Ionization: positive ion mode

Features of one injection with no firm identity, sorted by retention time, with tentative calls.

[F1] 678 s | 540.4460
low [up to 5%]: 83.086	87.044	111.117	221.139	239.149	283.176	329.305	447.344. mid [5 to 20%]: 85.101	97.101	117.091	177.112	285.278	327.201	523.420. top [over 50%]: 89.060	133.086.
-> Fragments with one fitting formula: 117.091 C6H13O2+, 97.101 C7H13+, 89.060 C4H9O2+, 85.101 C6H13+. No confident formula. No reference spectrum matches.

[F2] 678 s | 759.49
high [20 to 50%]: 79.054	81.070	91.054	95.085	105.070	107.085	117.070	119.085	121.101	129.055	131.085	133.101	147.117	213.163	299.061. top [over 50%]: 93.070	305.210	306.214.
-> Reads as siloxane background ion. This scan alone may not settle the call.

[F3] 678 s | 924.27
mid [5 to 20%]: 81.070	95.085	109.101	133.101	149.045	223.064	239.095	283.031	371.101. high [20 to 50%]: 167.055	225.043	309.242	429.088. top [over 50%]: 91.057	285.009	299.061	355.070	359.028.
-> Reads as siloxane background ion.

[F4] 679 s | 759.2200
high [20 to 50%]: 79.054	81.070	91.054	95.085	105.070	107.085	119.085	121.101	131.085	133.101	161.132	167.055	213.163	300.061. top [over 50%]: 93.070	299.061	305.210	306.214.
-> Fragments with one fitting formula: 161.132 C12H17+, 131.085 C10H11+, 121.101 C9H13+, 119.085 C9H11+, 107.085 C8H11+, 105.070 C8H9+, 95.085 C7H11+, 93.070 C7H9+, 91.054 C7H7+, 81.070 C6H9+, 79.054 C6H7+. No confident formula. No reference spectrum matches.

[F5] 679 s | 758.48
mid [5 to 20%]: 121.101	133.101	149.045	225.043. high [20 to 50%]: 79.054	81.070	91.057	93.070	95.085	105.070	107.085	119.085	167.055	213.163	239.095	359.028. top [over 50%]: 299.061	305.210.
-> Fragments with one fitting formula: 121.101 C9H13+, 119.085 C9H11+, 107.085 C8H11+, 105.070 C8H9+, 95.085 C7H11+, 93.070 C7H9+, 81.070 C6H9+, 79.054 C6H7+. No confident formula. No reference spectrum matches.

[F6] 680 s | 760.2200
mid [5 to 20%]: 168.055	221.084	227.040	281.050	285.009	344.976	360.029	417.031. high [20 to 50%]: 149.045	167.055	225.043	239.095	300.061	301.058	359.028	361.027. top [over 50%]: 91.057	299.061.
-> Fragments with one fitting formula: 168.055 C10H6N3+, 149.045 C5H9O5+. No confident formula. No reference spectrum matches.

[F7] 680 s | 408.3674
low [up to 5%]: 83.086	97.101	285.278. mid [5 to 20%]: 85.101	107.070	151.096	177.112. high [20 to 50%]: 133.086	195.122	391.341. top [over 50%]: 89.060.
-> Fragments with one fitting formula: 151.096 C6H15O4+, 107.070 C4H11O3+, 89.060 C4H9O2+, 85.101 C6H13+. No confident formula. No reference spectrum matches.

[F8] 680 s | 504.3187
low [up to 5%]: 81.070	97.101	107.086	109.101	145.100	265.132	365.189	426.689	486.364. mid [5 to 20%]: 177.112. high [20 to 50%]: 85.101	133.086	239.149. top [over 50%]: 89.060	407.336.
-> Fragments with one fitting formula: 89.060 C4H9O2+, 85.101 C6H13+. No confident formula. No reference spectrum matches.

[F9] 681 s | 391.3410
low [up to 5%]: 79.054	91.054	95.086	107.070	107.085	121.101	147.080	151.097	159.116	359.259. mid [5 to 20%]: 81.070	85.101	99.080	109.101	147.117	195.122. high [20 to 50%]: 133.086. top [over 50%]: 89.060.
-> Fragments with one fitting formula: 147.117 C11H15+, 109.101 C8H13+, 99.080 C6H11O+, 89.060 C4H9O2+, 85.101 C6H13+, 81.070 C6H9+. No confident formula. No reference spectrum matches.

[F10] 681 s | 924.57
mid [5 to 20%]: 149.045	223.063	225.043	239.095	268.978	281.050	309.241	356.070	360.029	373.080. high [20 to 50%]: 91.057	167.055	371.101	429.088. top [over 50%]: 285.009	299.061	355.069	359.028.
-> Reads as siloxane background ion.

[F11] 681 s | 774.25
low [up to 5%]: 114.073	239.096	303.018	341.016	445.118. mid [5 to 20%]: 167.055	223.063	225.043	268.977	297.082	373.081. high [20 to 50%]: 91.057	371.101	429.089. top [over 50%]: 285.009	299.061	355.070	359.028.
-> Reads as siloxane background ion.

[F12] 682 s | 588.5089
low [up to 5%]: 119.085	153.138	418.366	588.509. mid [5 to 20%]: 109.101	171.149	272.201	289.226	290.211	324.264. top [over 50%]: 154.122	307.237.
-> Fragments with one fitting formula: 171.149 C9H19N2O+, 154.122 C9H16NO+, 109.101 C8H13+. No confident formula. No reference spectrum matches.

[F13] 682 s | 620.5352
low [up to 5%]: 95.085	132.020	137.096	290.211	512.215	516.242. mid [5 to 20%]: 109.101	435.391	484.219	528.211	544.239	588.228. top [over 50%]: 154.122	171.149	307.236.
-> Fragments with one fitting formula: 171.149 C9H19N2O+, 154.122 C9H16NO+, 109.101 C8H13+. No confident formula. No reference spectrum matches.

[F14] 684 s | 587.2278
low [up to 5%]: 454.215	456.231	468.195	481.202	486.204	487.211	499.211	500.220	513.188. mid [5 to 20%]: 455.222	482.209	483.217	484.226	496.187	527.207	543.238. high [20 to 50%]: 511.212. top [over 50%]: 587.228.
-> No confident formula. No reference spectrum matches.

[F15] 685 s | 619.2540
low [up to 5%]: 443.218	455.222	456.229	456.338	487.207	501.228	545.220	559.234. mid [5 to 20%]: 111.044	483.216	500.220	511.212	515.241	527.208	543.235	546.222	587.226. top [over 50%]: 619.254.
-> Fragments with one fitting formula: 111.044 C6H7O2+. No confident formula. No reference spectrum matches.
